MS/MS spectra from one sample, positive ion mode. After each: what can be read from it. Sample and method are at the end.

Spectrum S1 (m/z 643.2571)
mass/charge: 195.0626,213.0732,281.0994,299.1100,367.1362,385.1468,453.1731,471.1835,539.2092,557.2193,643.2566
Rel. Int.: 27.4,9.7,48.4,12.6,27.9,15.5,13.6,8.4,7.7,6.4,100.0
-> Likely CC(O)CC(=O)OC(C)CC(=O)OC(C)CC(=O)OC(C)CC(=O)OC(C)CC(=O)OC(C)CC(=O)OC(C)CC(=O)O (C28H44O15, [M+Na]+). Confidence 0.79. tR 531 s.
Possible structures for C28H44O15 [M+Na]+ (probability): CC(O)CC(=O)OC(C)CC(=O)OC(C)CC(=O)OC(C)CC(=O)OC(C)CC(=O)OC(C)CC(=O)OC(C)CC(=O)O (0.79); none of these (0.21)
Fragment ions: m/z 195.0626 C8H12NaO4+; m/z 213.0732 C8H14NaO5+; m/z 281.0994 C12H18NaO6+; m/z 299.1100 C12H20NaO7+; m/z 367.1362 C16H24NaO8+; m/z 385.1468 C16H26NaO9+; m/z 453.1731 C20H30NaO10+ (loss of C8H14O5); m/z 471.1835 C20H32NaO11+ (loss of C8H12O4); m/z 539.2092 C24H36NaO12+ (loss of C4H8O3); m/z 557.2193 C24H38NaO13+ (loss of C4H6O2); m/z 643.2566 C28H44NaO15+ precursor

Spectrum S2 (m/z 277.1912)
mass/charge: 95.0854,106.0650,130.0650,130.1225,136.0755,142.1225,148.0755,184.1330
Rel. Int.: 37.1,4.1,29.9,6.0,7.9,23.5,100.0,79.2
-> Likely formula C16H24N2O2 ([M+H]+, ion C16H25N2O2+). Confidence 0.81. tR 532 s.
Fragment ions: m/z 95.0854 C7H11+ (loss of C9H14N2O2); m/z 106.0650 C7H8N+ (loss of C9H17NO2); m/z 130.0650 C9H8N+ (loss of C7H17NO2); m/z 130.1225 C7H16NO+ (loss of C9H9NO); m/z 136.0755 C8H10NO+ (loss of C8H15NO); m/z 142.1225 C8H16NO+ (loss of C8H9NO); m/z 148.0755 C9H10NO+ (loss of C7H15NO); m/z 184.1330 C10H18NO2+ (loss of C6H7N)

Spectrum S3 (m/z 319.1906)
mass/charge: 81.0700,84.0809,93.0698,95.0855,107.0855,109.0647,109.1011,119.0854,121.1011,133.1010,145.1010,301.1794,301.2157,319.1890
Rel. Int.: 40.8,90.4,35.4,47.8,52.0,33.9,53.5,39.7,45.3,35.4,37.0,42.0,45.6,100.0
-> Mass differences fit H2O to 301.1794. Fragments with one fitting formula: 145.1010 C11H13+, 119.0854 C9H11+, 109.1011 C8H13+, 109.0647 C7H9O+, 107.0855 C8H11+, 95.0855 C7H11+, 93.0698 C7H9+, 84.0809 C5H10N+, 81.0700 C6H9+. Commonly read as 84.0809 (lysine or pipecolate immonium), though other structures fit. No formula scored well. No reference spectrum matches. tR 534 s.

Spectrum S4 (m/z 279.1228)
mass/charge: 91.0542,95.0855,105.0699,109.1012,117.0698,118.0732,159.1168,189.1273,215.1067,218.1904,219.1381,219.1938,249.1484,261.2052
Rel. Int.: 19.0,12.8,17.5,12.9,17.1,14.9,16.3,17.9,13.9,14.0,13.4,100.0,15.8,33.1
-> Mass differences fit CH2O2 + H2O to 215.1067, C6H10O5 to 117.0698. Fragments with one fitting formula: 159.1168 C12H15+, 117.0698 C9H9+, 109.1012 C8H13+, 105.0699 C8H9+, 95.0855 C7H11+, 91.0542 C7H7+. Commonly read as 91.0542 (benzyl or tropylium), though other structures fit. No formula scored well. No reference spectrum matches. tR 536 s.

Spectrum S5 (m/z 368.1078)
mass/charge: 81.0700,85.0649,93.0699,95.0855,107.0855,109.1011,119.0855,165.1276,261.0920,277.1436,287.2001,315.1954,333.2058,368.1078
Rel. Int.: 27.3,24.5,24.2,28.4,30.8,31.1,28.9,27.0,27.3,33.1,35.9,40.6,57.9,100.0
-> Likely formula C16H18FN3O4S ([M+H]+, ion C16H19FN3O4S+). A better scan would help confirm this. Confidence 0.73. tR 543 s.
Possible structures for C16H18FN3O4S [M+H]+ (probability): CC(C)c1nc(N(C)S(C)(=O)=O)nc(-c2ccc(F)cc2)c1C(=O)O (0.20); none of these (0.80)
Fragment ions: m/z 81.0700 C6H9+; m/z 85.0649 C5H9O+; m/z 93.0699 C7H9+; m/z 95.0855 C7H11+; m/z 107.0855 C8H11+; m/z 109.1011 C8H13+; m/z 119.0855 C9H11+; m/z 261.0920 C15H14FO3+ (loss of CH5N3OS); m/z 368.1078 C16H19FN3O4S+ precursor

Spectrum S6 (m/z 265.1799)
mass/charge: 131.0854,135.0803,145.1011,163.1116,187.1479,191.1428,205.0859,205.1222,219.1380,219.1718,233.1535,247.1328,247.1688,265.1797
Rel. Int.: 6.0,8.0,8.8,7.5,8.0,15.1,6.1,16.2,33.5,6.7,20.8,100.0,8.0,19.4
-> Ion formula C16H25O3+; adduct and structure open. tR 552 s.

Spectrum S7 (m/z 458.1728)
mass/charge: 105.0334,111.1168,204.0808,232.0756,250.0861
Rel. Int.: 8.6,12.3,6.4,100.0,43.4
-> Fragments with one fitting formula: 111.1168 C8H15+. Candidate ion formulas, none certain: C24H29NO6P+, score 0.34. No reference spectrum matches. tR 554 s.

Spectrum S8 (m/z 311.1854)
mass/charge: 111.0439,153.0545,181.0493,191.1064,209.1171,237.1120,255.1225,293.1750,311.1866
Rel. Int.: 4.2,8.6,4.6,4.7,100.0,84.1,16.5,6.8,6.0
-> Likely formula C17H26O5 ([M+H]+, ion C17H27O5+). Confidence 0.83. tR 556 s.
Fragment ions: m/z 111.0439 C6H7O2+; m/z 153.0545 C8H9O3+ (loss of C9H18O2); m/z 181.0493 C9H9O4+ (loss of C8H18O); m/z 191.1064 C12H15O2+ (loss of C5H12O3); m/z 209.1171 C12H17O3+ (loss of C5H10O2); m/z 237.1120 C13H17O4+ (loss of C4H10O); m/z 255.1225 C13H19O5+ (loss of C4H8); m/z 293.1750 C17H25O4+ (loss of H2O); m/z 311.1866 C17H27O5+ precursor

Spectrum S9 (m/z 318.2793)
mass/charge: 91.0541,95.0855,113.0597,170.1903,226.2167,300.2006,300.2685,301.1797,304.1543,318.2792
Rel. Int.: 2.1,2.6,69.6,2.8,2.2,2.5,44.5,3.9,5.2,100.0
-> Ion formula C21H36NO+; adduct and structure open. tR 562 s.

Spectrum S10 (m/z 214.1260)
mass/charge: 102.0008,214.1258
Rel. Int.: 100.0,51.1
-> Likely Octhilinone, CCCCCCCCn1sccc1=O (C11H19NOS, [M+H]+). A better scan would help confirm this. Confidence 0.86. tR 568 s.
Possible structures for C11H19NOS [M+H]+ (probability): Octhilinone, CCCCCCCCn1sccc1=O (0.86); none of these (0.14)
Fragment ions: m/z 102.0008 C3H4NOS+ (loss of C8H16); m/z 214.1258 C11H20NOS+ precursor

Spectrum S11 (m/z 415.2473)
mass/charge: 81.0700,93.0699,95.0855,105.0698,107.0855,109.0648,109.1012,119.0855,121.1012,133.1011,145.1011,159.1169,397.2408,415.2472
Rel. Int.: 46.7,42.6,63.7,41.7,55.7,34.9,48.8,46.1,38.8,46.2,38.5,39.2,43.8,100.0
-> Best ion formula, uncertain: C18H40O8P+. A better scan would help confirm this. Confidence 0.60. tR 570 s.
Fragment ions: m/z 81.0700 C6H9+; m/z 93.0699 C7H9+; m/z 95.0855 C7H11+; m/z 105.0698 C8H9+; m/z 107.0855 C8H11+; m/z 109.0648 C7H9O+; m/z 109.1012 C8H13+; m/z 119.0855 C9H11+; m/z 145.1011 C11H13+; m/z 159.1169 C12H15+; m/z 415.2472 C18H40O8P+ precursor

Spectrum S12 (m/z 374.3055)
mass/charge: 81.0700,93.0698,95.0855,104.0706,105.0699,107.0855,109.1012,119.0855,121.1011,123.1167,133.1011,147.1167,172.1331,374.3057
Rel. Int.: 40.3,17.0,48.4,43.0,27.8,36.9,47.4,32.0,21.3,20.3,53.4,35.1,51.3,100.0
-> Best ion formula, uncertain: C24H40NO2+. Confidence 0.76. tR 571 s.
Fragment ions: m/z 81.0700 C6H9+; m/z 93.0698 C7H9+; m/z 95.0855 C7H11+; m/z 104.0706 C4H10NO2+; m/z 105.0699 C8H9+; m/z 107.0855 C8H11+; m/z 109.1012 C8H13+; m/z 119.0855 C9H11+; m/z 123.1167 C9H15+; m/z 147.1167 C11H15+; m/z 172.1331 C9H18NO2+; m/z 374.3057 C24H40NO2+ precursor

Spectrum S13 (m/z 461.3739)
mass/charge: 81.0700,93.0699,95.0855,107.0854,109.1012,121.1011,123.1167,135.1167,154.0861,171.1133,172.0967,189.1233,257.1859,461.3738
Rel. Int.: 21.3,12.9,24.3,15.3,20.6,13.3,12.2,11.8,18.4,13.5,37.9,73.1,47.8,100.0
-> Likely formula C28H48N2O3 ([M+H]+, ion C28H49N2O3+). Confidence 0.77. tR 572 s.
Fragment ions: m/z 81.0700 C6H9+; m/z 93.0699 C7H9+; m/z 95.0855 C7H11+; m/z 107.0854 C8H11+; m/z 109.1012 C8H13+; m/z 123.1167 C9H15+; m/z 135.1167 C10H15+; m/z 154.0861 C8H12NO2+; m/z 171.1133 C8H15N2O2+; m/z 172.0967 C8H14NO3+; m/z 189.1233 C8H17N2O3+; m/z 257.1859 C13H25N2O3+; m/z 461.3738 C28H49N2O3+ precursor

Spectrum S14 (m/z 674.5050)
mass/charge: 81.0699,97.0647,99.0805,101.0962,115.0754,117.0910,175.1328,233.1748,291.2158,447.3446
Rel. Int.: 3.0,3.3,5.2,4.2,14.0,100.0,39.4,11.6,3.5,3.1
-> [M+NH4]+ of C33H68O12; best candidate, uncertain: PPG (11), CC(O)COC(C)COC(C)COC(C)COC(C)COC(C)COC(C)COC(C)COC(C)COC(C)COC(C)CO. Class: Organooxygen compounds. Confidence 0.70. tR 573 s.
Possible structures for C33H68O12 [M+NH4]+ (probability): PPG (11), CC(O)COC(C)COC(C)COC(C)COC(C)COC(C)COC(C)COC(C)COC(C)COC(C)COC(C)CO (0.70); none of these (0.30)
Fragment ions: m/z 99.0805 C6H11O+; m/z 101.0962 C6H13O+; m/z 115.0754 C6H11O2+; m/z 117.0910 C6H13O2+; m/z 175.1328 C9H19O3+; m/z 233.1748 C12H25O4+

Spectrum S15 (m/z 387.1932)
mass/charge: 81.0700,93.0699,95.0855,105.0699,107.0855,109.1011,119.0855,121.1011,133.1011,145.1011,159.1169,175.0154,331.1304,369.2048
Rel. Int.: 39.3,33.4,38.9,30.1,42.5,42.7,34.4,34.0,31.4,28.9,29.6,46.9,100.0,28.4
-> Best ion formula, uncertain: C21H27N2O5+. A better scan would help confirm this. Confidence 0.71. tR 576 s.
Fragment ions: m/z 81.0700 C6H9+; m/z 93.0699 C7H9+; m/z 95.0855 C7H11+; m/z 105.0699 C8H9+; m/z 107.0855 C8H11+; m/z 109.1011 C8H13+; m/z 119.0855 C9H11+; m/z 145.1011 C11H13+; m/z 159.1169 C12H15+

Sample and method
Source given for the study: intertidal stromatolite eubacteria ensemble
Mass spectrometer: Q Exactive
Study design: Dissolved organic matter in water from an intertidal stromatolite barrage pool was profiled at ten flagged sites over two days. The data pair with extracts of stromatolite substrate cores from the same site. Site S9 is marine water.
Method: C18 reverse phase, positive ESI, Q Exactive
Material: pool water (dissolved organic matter)
Site: S8
Setting: stromatolite barrage pool
Study: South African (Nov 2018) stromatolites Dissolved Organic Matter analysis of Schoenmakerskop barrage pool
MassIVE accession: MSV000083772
